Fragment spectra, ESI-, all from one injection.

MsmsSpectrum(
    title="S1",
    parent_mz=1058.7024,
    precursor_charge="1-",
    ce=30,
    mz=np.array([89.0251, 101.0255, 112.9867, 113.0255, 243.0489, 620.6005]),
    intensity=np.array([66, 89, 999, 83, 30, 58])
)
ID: Best ion formula, uncertain: C54H99F3NO15-. Another ion of the same compound would help confirm this. Eluted at 23.9 min.

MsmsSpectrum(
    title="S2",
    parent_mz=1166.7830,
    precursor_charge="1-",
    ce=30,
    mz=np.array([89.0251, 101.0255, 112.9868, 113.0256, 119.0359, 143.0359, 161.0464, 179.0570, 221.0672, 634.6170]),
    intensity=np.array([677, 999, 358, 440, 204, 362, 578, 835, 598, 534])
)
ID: Tentatively CCCCCCCCCCCCCCC=CC(O)C(COC1OC(COC2OC(CO)C(OC3OC(CO)C(O)C(O)C3O)C(O)C2O)C(O)C(O)C1O)NC(=O)CCCCCCCCCCCCCCCCCCCCC or a related isomer (C59H111NO18, [M+HCOO]-). Class: Sphingolipids. Confidence 0.53. Eluted at 24.4 min.
Structure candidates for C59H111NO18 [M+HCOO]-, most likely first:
CCCCCCCCCCCCCCC=CC(O)C(COC1OC(COC2OC(CO)C(OC3OC(CO)C(O)C(O)C3O)C(O)C2O)C(O)C(O)C1O)NC(=O)CCCCCCCCCCCCCCCCCCCCC (0.15)
CCCCCCCCCCCCCC=CC(O)C(COC1OC(CO)C(OC2OC(CO)C(OC3OC(CO)C(O)C(O)C3O)C(O)C2O)C(O)C1O)NC(=O)CCCCCCCCCCCCCCCCCCCCCC (0.05)
CCCCCCCCCCCCCCCCCCCCCC(=O)NC(COC1OC(COC2OC(COC3OC(CO)C(O)C(O)C3O)C(O)C(O)C2O)C(O)C(O)C1O)C(O)C=CCCCCCCCCCCCC(C)C (0.04)
CCCCCCCCCCCCCCCCCCCC=CC(O)C(COC1OC(CO)C(OC2OC(CO)C(OC3OC(CO)C(O)C(O)C3O)C(O)C2O)C(O)C1O)NC(=O)CCCCCCCCCCCCCCCC (0.04)
not listed (0.72)
Peak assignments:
m/z 89.0251 C3H5O3-
m/z 101.0255 C4H5O3-
m/z 119.0359 C4H7O4-
m/z 143.0359 C6H7O4-
m/z 161.0464 C6H9O5-
m/z 179.0570 C6H11O6-
m/z 221.0672 C8H13O7-

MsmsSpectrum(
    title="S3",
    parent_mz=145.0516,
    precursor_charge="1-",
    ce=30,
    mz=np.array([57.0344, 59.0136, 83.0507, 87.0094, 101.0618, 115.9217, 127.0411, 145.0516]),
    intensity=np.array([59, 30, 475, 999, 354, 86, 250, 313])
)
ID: Best ion formula, uncertain: C6H9O4-. Confidence 0.90. Eluted at 24.5 min.
Peak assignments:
m/z 57.0344 C3H5O- (C3H4O3 lost)
m/z 83.0507 C5H7O- (CH2O3 lost)
m/z 87.0094 C3H3O3- (C3H6O lost)
m/z 101.0618 C5H9O2- (CO2 lost)
m/z 127.0411 C6H7O3- (H2O lost)
m/z 145.0516 C6H9O4- precursor

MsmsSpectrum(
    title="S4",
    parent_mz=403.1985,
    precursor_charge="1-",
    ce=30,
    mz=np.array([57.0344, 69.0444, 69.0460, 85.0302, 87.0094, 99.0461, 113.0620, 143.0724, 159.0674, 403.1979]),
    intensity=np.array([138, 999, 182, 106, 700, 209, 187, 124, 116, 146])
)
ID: Small ions: 87.0094 C3H3O3-, 85.0302 C4H5O2-, 69.0460 C3H5N2-, 57.0344 C3H5O-. No confident formula. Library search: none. Eluted at 23.9 min.

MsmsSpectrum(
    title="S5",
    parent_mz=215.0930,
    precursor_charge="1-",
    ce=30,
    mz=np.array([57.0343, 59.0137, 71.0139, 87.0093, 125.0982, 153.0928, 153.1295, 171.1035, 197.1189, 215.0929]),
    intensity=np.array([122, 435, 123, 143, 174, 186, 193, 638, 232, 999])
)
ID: Best ion formula, uncertain: C10H15O5-. Confidence 0.84. The spectrum may be mixed. Eluted at 24.4 min.
Peak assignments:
m/z 57.0343 C3H5O- (C7H10O4 lost)
m/z 59.0137 C2H3O2- (C8H12O3 lost)
m/z 71.0139 C3H3O2- (C7H12O3 lost)
m/z 87.0093 C3H3O3- (C7H12O2 lost)
m/z 125.0982 C8H13O- (C2H2O4 lost)
m/z 153.0928 C9H13O2- (CH2O3 lost)
m/z 171.1035 C9H15O3- (CO2 lost)
m/z 215.0929 C10H15O5- precursor

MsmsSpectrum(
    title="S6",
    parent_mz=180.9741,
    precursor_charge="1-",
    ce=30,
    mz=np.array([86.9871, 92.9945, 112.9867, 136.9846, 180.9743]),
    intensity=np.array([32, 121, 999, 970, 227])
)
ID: Reads as inorganic or metal-containing ion. Confidence 0.80. Eluted at 24.2 min.

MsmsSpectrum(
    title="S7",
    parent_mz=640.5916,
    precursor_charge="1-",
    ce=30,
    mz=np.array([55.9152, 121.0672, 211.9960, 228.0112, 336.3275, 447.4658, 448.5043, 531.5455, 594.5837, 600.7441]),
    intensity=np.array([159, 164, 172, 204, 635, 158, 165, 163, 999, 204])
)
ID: Best ion formula, uncertain: C39H78NO5-. A better scan would help confirm this. Eluted at 24.2 min.

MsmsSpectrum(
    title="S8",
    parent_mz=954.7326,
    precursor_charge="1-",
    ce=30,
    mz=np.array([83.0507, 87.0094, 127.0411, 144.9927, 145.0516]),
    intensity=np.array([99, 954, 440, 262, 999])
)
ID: Small ions: 87.0094 C3H3O3-, 83.0507 C5H7O-. No confident formula. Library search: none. Eluted at 23.9 min.

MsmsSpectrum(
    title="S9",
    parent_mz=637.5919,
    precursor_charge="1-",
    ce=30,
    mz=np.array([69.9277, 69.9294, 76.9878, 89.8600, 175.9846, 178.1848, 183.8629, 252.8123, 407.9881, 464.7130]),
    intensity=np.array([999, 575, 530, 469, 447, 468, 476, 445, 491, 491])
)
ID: Reads as inorganic or metal-containing ion. Confidence 0.65. Eluted at 24.0 min.

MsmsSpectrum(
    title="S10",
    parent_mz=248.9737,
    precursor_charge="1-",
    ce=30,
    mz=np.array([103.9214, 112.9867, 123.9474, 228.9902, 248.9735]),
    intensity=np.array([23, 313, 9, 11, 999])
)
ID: Reads as inorganic or metal-containing ion. Confidence 0.65. Eluted at 24.2 min.

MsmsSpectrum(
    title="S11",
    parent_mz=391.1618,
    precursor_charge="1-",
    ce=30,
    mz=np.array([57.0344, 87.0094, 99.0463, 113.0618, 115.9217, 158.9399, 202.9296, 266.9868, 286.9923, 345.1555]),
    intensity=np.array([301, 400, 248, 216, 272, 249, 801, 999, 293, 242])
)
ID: Mass differences fit CH2O2 to 345.1555. Small ions: 87.0094 C3H3O3-, 57.0344 C3H5O-. No confident formula. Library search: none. Eluted at 24.1 min.

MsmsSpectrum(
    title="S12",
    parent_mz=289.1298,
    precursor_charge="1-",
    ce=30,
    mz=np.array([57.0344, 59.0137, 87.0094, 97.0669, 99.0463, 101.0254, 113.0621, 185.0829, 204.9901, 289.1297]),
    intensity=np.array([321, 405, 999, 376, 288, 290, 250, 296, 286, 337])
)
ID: Best ion formula, uncertain: C13H21O7-. Confidence 0.72. Eluted at 24.2 min.
Peak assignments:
m/z 57.0344 C3H5O-
m/z 59.0137 C2H3O2-
m/z 87.0094 C3H3O3-
m/z 97.0669 C6H9O- (C7H12O6 lost)
m/z 101.0254 C4H5O3- (C9H16O4 lost)
m/z 185.0829 C9H13O4- (C4H8O3 lost)
m/z 289.1297 C13H21O7- precursor

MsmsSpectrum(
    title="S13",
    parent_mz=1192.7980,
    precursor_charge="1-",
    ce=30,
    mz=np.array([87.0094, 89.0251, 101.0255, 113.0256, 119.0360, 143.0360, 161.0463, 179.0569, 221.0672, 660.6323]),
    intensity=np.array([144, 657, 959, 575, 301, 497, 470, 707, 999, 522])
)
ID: Tentatively iGb3Cer d18:1/24:1, CCCCCCCCC=CCCCCCCCCCCCCCC(=O)NC(COC1OC(CO)C(OC2OC(CO)C(O)C(OC3OC(CO)C(O)C(O)C3O)C2O)C(O)C1O)C(O)C=CCCCCCCCCCCCCC or a related isomer (C60H111NO18, [M+CH3COO]-). Class: Sphingolipids. Confidence 0.52. Eluted at 24.0 min.
Peak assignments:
m/z 87.0094 C3H3O3-
m/z 89.0251 C3H5O3-
m/z 101.0255 C4H5O3-
m/z 119.0360 C4H7O4-
m/z 143.0360 C6H7O4-
m/z 161.0463 C6H9O5-
m/z 179.0569 C6H11O6-
m/z 221.0672 C8H13O7-

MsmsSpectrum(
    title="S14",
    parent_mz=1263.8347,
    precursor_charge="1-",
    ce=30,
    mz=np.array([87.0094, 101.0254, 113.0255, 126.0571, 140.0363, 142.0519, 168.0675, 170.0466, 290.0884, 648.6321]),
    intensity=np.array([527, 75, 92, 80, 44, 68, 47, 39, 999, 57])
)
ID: C65H119N2O21-; most likely C65H120N2O21 as [M-H]-. No structure assigned. Class: Sphingolipids. Confidence 0.91. Eluted at 24.1 min.
Structure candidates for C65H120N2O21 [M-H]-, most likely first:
GM3 d18:1/24:0, CCCCCCCCCCCCCC=CC(O)C(COC1OC(CO)C(OC2OC(CO)C(O)C(OC3(C(=O)O)CC(O)C(NC(C)=O)C(C(O)C(O)CO)O3)C2O)C(O)C1O)NC(=O)CCCCCCCCCCCCCCCCCCCCCCC (0.28)
GM3 d20:1/22:0, CCCCCCCCCCCCCCCC=CC(O)C(COC1OC(CO)C(OC2OC(CO)C(O)C(OC3(C(=O)O)CC(O)C(NC(C)=O)C(C(O)C(O)CO)O3)C2O)C(O)C1O)NC(=O)CCCCCCCCCCCCCCCCCCCCC (0.10)
not listed (0.62)
Peak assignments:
m/z 87.0094 C3H3O3-
m/z 101.0254 C4H5O3-
m/z 113.0255 C5H5O3-
m/z 126.0571 C6H8NO2-
m/z 140.0363 C6H6NO3-
m/z 142.0519 C6H8NO3-
m/z 168.0675 C8H10NO3-
m/z 290.0884 C11H16NO8-

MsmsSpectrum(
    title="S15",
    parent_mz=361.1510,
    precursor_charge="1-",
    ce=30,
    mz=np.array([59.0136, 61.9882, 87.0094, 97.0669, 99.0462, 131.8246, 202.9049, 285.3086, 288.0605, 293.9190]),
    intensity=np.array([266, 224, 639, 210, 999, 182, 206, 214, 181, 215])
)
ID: Small ions: 87.0094 C3H3O3-, 59.0136 C2H3O2-. No confident formula. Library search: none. Eluted at 24.4 min.

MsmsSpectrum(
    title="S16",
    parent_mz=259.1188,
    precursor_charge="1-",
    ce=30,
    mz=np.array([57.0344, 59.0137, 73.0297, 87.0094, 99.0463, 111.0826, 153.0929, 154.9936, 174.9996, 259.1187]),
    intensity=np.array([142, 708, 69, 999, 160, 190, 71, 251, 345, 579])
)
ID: Best ion formula, uncertain: C12H19O6-. Confidence 0.82. Eluted at 23.9 min.
Peak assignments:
m/z 57.0344 C3H5O-
m/z 59.0137 C2H3O2-
m/z 73.0297 C3H5O2- (C9H14O4 lost)
m/z 87.0094 C3H3O3- (C9H16O3 lost)
m/z 111.0826 C7H11O- (C5H8O5 lost)
m/z 153.0929 C9H13O2- (C3H6O4 lost)
m/z 259.1187 C12H19O6- precursor

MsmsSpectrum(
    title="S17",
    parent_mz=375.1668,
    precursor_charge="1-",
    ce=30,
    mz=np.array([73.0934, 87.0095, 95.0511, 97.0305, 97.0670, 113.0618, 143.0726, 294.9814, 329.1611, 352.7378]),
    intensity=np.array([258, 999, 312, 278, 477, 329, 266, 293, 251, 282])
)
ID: Best ion formula, uncertain: C17H27O9-. Eluted at 24.0 min.

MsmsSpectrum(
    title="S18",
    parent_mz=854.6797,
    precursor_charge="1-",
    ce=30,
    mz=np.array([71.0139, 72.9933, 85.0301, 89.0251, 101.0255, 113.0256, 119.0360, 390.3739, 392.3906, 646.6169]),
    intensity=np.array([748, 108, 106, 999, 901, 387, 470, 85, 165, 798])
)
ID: Small ions: 89.0251 C3H5O3-, 85.0301 C4H5O2-, 72.9933 C2HO3-, 71.0139 C3H3O2-. Commonly read as 89.0251 (lactate), though other structures fit. No confident formula. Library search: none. Eluted at 24.3 min.

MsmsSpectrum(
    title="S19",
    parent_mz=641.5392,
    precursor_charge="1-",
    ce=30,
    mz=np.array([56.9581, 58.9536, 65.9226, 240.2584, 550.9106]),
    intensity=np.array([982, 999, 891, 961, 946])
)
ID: Reads as inorganic or metal-containing ion. Confidence 0.65. Eluted at 24.4 min.

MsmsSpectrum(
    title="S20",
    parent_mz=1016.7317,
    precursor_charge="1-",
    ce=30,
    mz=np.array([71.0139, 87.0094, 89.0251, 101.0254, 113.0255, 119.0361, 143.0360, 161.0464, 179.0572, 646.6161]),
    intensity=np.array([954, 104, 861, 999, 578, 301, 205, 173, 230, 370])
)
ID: Small ions: 89.0251 C3H5O3-, 87.0094 C3H3O3-, 71.0139 C3H3O2-. Commonly read as 89.0251 (lactate), though other structures fit. No confident formula. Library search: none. Eluted at 23.9 min.

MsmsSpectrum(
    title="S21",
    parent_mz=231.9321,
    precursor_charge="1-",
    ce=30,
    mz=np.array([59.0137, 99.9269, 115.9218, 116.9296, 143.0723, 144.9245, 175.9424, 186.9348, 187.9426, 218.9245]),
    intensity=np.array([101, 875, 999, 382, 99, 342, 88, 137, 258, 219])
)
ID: Reads as inorganic or metal-containing ion. Confidence 0.80. Eluted at 23.9 min.

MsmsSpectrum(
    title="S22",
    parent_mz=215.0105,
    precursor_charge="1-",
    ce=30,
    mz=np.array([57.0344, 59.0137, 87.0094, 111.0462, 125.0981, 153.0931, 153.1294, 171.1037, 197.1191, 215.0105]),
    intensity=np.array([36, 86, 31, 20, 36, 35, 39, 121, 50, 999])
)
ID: Small ions: 87.0094 C3H3O3-, 59.0137 C2H3O2-, 57.0344 C3H5O-. No confident formula. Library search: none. The spectrum may be mixed. Eluted at 24.2 min.

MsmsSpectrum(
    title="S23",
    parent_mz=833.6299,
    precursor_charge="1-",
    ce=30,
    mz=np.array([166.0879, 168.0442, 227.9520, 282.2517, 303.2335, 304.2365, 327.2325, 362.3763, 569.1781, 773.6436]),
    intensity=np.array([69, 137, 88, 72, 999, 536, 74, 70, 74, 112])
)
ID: Tentatively the lipid PE O-44:6 (C49H88NO7P, [M-H]-). What was isolated is the M+1 isotope of that ion. Confidence 0.65. Eluted at 24.3 min.

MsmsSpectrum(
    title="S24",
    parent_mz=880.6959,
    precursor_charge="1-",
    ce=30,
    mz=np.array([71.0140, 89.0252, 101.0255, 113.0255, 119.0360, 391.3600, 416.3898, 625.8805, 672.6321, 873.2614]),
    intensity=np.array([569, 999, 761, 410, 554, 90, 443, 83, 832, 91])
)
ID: Small ions: 71.0140 C3H3O2-. No confident formula. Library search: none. Eluted at 24.0 min.

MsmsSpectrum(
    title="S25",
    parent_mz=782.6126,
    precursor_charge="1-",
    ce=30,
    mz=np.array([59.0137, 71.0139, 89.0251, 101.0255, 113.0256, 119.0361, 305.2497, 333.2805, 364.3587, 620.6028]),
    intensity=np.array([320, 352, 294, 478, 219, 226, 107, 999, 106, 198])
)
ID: Small ions: 89.0251 C3H5O3-, 71.0139 C3H3O2-, 59.0137 C2H3O2-. Commonly read as 89.0251 (lactate), though other structures fit. No confident formula. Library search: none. Eluted at 24.2 min.

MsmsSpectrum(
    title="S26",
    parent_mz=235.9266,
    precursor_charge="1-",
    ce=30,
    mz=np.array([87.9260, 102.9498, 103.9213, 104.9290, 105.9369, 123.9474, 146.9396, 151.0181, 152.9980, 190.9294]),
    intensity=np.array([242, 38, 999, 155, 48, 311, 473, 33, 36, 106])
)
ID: Reads as inorganic or metal-containing ion. Confidence 0.80. Eluted at 24.1 min.

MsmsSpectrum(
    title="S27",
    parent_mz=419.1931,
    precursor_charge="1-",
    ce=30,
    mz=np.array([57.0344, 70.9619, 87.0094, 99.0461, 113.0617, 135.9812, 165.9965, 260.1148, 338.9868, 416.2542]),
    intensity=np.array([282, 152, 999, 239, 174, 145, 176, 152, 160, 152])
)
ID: Best ion formula, uncertain: C19H31O10-. Confidence 0.55. Eluted at 24.0 min.
Peak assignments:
m/z 57.0344 C3H5O-
m/z 87.0094 C3H3O3-
m/z 99.0461 C5H7O2-
m/z 113.0617 C6H9O2-

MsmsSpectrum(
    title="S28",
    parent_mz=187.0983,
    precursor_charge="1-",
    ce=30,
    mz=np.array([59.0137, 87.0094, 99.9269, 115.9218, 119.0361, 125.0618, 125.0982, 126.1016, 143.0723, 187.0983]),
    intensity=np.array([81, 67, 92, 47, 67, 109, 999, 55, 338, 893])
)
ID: Best ion formula, uncertain: C9H15O4-. This spectrum alone may not be enough to confirm it. Confidence 0.65. Eluted at 24.3 min.
Peak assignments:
m/z 59.0137 C2H3O2- (C7H12O2 lost)
m/z 87.0094 C3H3O3- (C6H12O lost)
m/z 119.0361 C4H7O4- (C5H8 lost)
m/z 125.0618 C7H9O2- (C2H6O2 lost)
m/z 125.0982 C8H13O- (CH2O3 lost)
m/z 143.0723 C7H11O3- (C2H4O lost)
m/z 187.0983 C9H15O4- precursor

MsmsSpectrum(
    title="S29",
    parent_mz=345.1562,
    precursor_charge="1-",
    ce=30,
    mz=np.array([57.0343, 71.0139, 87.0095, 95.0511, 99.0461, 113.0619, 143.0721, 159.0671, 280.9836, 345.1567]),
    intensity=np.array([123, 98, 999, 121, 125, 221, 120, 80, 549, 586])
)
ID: Best ion formula, uncertain: C16H25O8-. This spectrum alone may not be enough to confirm it. Confidence 0.62. Eluted at 24.0 min.
Peak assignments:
m/z 57.0343 C3H5O-
m/z 71.0139 C3H3O2-
m/z 87.0095 C3H3O3-
m/z 95.0511 C6H7O-
m/z 99.0461 C5H7O2-
m/z 113.0619 C6H9O2-
m/z 143.0721 C7H11O3-
m/z 159.0671 C7H11O4- (C9H14O4 lost)
m/z 345.1567 C16H25O8- precursor

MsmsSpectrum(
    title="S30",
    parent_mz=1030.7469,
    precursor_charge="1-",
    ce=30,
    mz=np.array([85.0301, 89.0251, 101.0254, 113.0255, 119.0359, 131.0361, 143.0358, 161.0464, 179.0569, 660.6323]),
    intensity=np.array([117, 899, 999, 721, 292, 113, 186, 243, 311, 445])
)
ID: Small ions: 89.0251 C3H5O3-, 85.0301 C4H5O2-. Commonly read as 89.0251 (lactate), though other structures fit. No confident formula. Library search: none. Eluted at 24.2 min.

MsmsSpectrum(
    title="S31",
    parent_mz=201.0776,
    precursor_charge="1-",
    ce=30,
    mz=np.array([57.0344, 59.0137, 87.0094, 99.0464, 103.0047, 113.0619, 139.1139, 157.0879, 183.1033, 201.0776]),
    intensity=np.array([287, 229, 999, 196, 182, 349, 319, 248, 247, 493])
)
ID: Best ion formula, uncertain: C9H13O5-. Confidence 0.85. Eluted at 24.2 min.
Peak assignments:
m/z 57.0344 C3H5O- (C6H8O4 lost)
m/z 59.0137 C2H3O2- (C7H10O3 lost)
m/z 87.0094 C3H3O3- (C6H10O2 lost)
m/z 103.0047 C3H3O4- (C6H10O lost)
m/z 113.0619 C6H9O2- (C3H4O3 lost)
m/z 157.0879 C8H13O3- (CO2 lost)
m/z 201.0776 C9H13O5- precursor

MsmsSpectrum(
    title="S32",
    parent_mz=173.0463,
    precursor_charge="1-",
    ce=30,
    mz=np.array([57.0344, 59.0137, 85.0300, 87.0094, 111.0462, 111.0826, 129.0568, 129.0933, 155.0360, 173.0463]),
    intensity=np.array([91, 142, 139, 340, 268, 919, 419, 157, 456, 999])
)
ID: Ion formula C7H9O5-; adduct and structure open. Confidence 0.91. Eluted at 24.1 min.
Peak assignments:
m/z 57.0344 C3H5O- (C4H4O4 lost)
m/z 59.0137 C2H3O2- (C5H6O3 lost)
m/z 85.0300 C4H5O2- (C3H4O3 lost)
m/z 87.0094 C3H3O3- (C4H6O2 lost)
m/z 111.0462 C6H7O2- (CH2O3 lost)
m/z 129.0568 C6H9O3- (CO2 lost)
m/z 155.0360 C7H7O4- (H2O lost)
m/z 173.0463 C7H9O5- precursor

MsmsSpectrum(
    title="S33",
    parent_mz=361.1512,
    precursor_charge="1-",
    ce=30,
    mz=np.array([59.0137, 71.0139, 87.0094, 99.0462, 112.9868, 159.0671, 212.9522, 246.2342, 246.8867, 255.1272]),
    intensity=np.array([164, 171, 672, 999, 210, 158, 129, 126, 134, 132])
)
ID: Best ion formula, uncertain: C16H25O9-. A better scan would help confirm this. Confidence 0.69. Eluted at 23.9 min.
Peak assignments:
m/z 59.0137 C2H3O2-
m/z 71.0139 C3H3O2-
m/z 87.0094 C3H3O3-
m/z 99.0462 C5H7O2-
m/z 159.0671 C7H11O4-

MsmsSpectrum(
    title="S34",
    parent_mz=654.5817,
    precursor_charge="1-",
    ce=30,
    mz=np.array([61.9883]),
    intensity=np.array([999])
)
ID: Tentative formulas, best first: C43H76NO3- (score 0.57, explains 34%). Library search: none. Eluted at 24.1 min.

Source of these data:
Species: Homo sapiens
MS platform: Thermo Q Exactive Orbitrap
Study design: Untargeted lipidomics of MiaPaCa-2 pancreatic cancer cells compared between control and cystine limitation stress adapted (CLSA) cells. The study asks how chronic cystine limitation reprograms lipid metabolism.
This injection: material: pancreatic cancer cells; extract: methanol/MTBE/water lipid extraction (upper MTBE phase); strain: MiaPaCa-2; chromatography: Reversed phase; Cadenza CD-C18 HPLC column (3.0 μm) 2.0 mm i.d. x 150 mm length (Imtakt, CD025)
Data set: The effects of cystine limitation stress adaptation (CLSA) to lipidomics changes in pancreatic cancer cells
